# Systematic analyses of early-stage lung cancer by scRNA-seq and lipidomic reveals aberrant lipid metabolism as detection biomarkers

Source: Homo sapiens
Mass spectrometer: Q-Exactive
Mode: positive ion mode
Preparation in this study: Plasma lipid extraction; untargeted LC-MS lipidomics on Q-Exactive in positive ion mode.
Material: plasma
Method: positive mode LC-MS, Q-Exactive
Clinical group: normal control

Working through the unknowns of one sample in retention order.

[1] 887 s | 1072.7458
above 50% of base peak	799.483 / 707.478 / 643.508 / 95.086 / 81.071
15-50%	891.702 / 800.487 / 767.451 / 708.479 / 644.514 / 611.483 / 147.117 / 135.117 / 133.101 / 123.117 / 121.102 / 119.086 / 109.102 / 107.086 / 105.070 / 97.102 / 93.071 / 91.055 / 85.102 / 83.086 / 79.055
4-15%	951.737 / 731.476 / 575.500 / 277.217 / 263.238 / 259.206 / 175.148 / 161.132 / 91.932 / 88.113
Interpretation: Low-mass fragments fit 123.117 C9H15+, 119.086 C9H11+, 109.102 C8H13+, 105.070 C8H9+, 97.102 C7H13+, 95.086 C7H11+, 93.071 C7H9+, 91.055 C7H7+, 88.113 C5H14N+, 85.102 C6H13+, 83.086 C6H11+, 81.071 C6H9+, 79.055 C6H7+.

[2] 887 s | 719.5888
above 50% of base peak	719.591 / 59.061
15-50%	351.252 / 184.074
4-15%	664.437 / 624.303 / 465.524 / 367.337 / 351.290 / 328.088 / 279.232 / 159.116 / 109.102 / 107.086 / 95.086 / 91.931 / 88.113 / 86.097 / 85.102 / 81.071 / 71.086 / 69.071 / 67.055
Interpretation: Low-mass fragments fit 109.102 C8H13+, 107.086 C8H11+, 95.086 C7H11+, 88.113 C5H14N+, 86.097 C5H12N+, 85.102 C6H13+, 81.071 C6H9+, 71.086 C5H11+, 69.071 C5H9+, 67.055 C5H7+, 59.061 C2H7N2+.

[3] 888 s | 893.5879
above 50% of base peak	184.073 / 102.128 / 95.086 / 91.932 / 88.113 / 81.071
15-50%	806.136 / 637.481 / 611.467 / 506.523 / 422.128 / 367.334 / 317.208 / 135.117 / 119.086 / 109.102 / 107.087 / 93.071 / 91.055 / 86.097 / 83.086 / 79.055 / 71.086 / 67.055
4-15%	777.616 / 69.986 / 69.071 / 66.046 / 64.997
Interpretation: Low-mass fragments fit 119.086 C9H11+, 107.087 C8H11+, 102.128 C6H16N+, 95.086 C7H11+, 93.071 C7H9+, 91.055 C7H7+, 88.113 C5H14N+, 86.097 C5H12N+, 83.086 C6H11+, 81.071 C6H9+, 79.055 C6H7+, 71.086 C5H11+, 69.071 C5H9+, 67.055 C5H7+.
